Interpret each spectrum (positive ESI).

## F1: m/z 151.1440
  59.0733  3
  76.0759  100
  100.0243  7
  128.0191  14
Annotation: Ion formula probably C6H19N2O2+. This ion alone may not settle the call. tR 0.3 min.
Assigned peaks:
76.0759: C3H10NO+ (C3H9NO lost)

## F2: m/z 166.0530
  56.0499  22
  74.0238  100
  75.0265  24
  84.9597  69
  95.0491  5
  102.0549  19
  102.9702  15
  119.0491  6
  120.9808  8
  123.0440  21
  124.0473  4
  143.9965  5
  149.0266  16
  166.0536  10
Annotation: Likely Methionine sulfoxide, C[S+]([O-])CCC(N)C(=O)O (C5H11NO3S, [M+H]+). Class: Carboxylic acids and derivatives. tR 0.3 min.
Structure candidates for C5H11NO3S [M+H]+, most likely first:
Methionine sulfoxide, C[S+]([O-])CCC(N)C(=O)O (0.81)
none of these (0.19)
Assigned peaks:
56.0499: C3H6N+
74.0238: C2H4NO2+ (C3H8OS lost)
102.0549: C4H8NO2+ (piece *CCC(N)C(=O)O)
149.0266: C5H9O3S+ (NH3 lost)
166.0536: C5H12NO3S+ precursor

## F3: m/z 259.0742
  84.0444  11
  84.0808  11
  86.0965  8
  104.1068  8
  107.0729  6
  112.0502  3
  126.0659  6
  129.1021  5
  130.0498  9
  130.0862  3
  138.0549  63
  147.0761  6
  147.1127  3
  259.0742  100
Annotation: Ion formula probably C10H15N2O4S+. This ion alone may not settle the call. tR 0.3 min.
Assigned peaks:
84.0444: C4H6NO+
84.0808: C5H10N+
86.0965: C5H12N+
129.1021: C6H13N2O+
130.0498: C5H8NO3+
130.0862: C6H12NO2+
138.0549: C7H8NO2+
147.0761: C5H11N2O3+
259.0742: C10H15N2O4S+ precursor

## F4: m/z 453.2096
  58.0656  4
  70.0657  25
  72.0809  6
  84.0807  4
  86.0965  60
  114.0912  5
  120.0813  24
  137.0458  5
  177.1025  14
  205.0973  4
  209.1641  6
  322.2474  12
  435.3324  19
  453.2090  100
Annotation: Fragments with one fitting formula: 137.0458 C5H5N4O+, 120.0813 C8H10N+, 114.0912 C6H12NO+, 86.0965 C5H12N+, 84.0807 C5H10N+, 72.0809 C4H10N+, 70.0657 C4H8N+, 58.0656 C3H8N+. Often a marker: 120.0813 (phenylalanine immonium), 86.0965 (leucine or isoleucine immonium), 70.0657 (proline immonium); isomers are possible. tR 2.1 min.

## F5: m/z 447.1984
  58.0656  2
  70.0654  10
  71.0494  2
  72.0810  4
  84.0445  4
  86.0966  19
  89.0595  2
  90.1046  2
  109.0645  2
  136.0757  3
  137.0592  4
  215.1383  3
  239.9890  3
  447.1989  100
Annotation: Fragments with one fitting formula: 136.0757 C8H10NO+, 109.0645 C7H9O+, 89.0595 C4H9O2+, 86.0966 C5H12N+, 84.0445 C4H6NO+, 72.0810 C4H10N+, 71.0494 C4H7O+, 70.0654 C4H8N+, 58.0656 C3H8N+. Often a marker: 86.0966 (leucine or isoleucine immonium), 84.0445 (glutamate or glutamine fragment), 70.0654 (proline immonium); isomers are possible. tR 2.1 min.

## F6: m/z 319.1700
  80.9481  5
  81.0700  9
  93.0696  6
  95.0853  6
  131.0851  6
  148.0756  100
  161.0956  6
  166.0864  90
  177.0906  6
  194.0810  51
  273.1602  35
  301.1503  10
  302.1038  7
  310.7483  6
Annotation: Fragments with one fitting formula: 131.0851 C10H11+, 95.0853 C7H11+, 93.0696 C7H9+, 81.0700 C6H9+. tR 2.6 min.

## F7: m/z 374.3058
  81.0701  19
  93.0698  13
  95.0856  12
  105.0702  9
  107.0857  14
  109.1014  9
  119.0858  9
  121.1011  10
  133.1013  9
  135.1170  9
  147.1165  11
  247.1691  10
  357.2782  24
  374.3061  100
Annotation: C24H40NO2+; most likely C24H41NO3 as [M+H-H2O]+. No structure assigned. This scan alone may not settle the call. tR 3.2 min.
Structure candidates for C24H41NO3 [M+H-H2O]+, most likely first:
CC(CCC(=O)O)C1CCC2C3C(O)CC4CC(N)CCC4(C)C3CCC12C (0.15)
CC(CCC(=O)O)C1CCC2C3C(N)CC4CC(O)CCC4(C)C3CCC12C (in silico) (0.04)
none of these (0.81)
Assigned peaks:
81.0701: C6H9+
93.0698: C7H9+
95.0856: C7H11+
105.0702: C8H9+
107.0857: C8H11+
109.1014: C8H13+
119.0858: C9H11+
121.1011: C9H13+
133.1013: C10H13+
135.1170: C10H15+
147.1165: C11H15+
247.1691: C16H23O2+
357.2782: C24H37O2+ (NH3 lost)
374.3061: C24H40NO2+ precursor

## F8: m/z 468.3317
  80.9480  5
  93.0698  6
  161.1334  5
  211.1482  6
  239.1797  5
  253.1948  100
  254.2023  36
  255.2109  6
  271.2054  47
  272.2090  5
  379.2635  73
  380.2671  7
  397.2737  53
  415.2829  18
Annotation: C26H46NO6+; most likely C26H42O6 as [M+NH4]+. No structure assigned. tR 3.4 min.
Assigned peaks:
93.0698: C7H9+
161.1334: C12H17+
211.1482: C16H19+
239.1797: C18H23+
253.1948: C19H25+
254.2023: C19H26+•
255.2109: C19H27+
379.2635: C26H35O2+ (H11NO4 lost)
397.2737: C26H37O3+ (H9NO3 lost)
415.2829: C26H39O4+ (2 H2O + NH3 lost)

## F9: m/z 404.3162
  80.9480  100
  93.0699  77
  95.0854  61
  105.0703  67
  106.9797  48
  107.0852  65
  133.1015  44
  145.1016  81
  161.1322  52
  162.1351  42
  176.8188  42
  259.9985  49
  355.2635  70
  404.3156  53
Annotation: Ion formula probably C25H42NO3+. tR 3.4 min.
Assigned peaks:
93.0699: C7H9+
95.0854: C7H11+
105.0703: C8H9+
107.0852: C8H11+
133.1015: C10H13+
145.1016: C11H13+
161.1322: C12H17+
355.2635: C24H35O2+ (CH7NO lost)
404.3156: C25H42NO3+ precursor

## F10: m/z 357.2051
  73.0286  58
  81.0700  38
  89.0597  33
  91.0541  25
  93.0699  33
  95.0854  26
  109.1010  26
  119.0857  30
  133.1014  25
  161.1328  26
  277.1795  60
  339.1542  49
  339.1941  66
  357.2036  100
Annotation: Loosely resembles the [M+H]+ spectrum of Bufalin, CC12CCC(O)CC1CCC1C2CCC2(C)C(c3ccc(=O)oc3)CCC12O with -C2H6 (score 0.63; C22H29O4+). Mass differences fit H2O to 339.1941. Fragments with one fitting formula: 161.1328 C12H17+, 133.1014 C10H13+, 119.0857 C9H11+, 109.1010 C8H13+, 95.0854 C7H11+, 93.0699 C7H9+, 91.0541 C7H7+, 89.0597 C4H9O2+, 81.0700 C6H9+, 73.0286 C3H5O2+. Often a marker: 91.0541 (benzyl or tropylium), 89.0597 (polyethylene glycol unit); isomers are possible. tR 3.5 min.

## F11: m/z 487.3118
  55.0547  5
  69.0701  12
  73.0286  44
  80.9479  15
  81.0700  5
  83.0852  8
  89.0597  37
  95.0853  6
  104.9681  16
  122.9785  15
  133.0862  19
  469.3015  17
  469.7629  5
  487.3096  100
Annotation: Ranked ion formulas (unconfirmed): C22H47O11+, score 0.73; C23H43N4O7+, score 0.20. If right, neutral C22H46O11, [M+H]+. Under C22H47O11+: assigned ions: 469.3015 C22H45O10+, 133.0862 C6H13O3+, 95.0853 C7H11+, 89.0597 C4H9O2+, 83.0852 C6H11+, 81.0700 C6H9+, 73.0286 C3H5O2+, 69.0701 C5H9+, 55.0547 C4H7+. Mass differences fit H2O to 469.3015. tR 5.0 min.

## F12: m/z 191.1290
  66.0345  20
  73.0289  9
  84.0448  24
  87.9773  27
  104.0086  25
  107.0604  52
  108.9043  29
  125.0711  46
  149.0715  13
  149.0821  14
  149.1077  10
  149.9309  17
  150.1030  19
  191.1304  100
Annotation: Ion formula C10H15N4+; adduct and structure open. This ion alone may not settle the call. tR 7.1 min.

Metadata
Source given for the study: environmental samples
Mass spectrometer: Q Exactive
Preparation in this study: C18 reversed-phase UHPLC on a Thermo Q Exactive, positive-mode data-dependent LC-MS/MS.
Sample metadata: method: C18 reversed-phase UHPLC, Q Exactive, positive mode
Study: EMP 500 Metabolomics
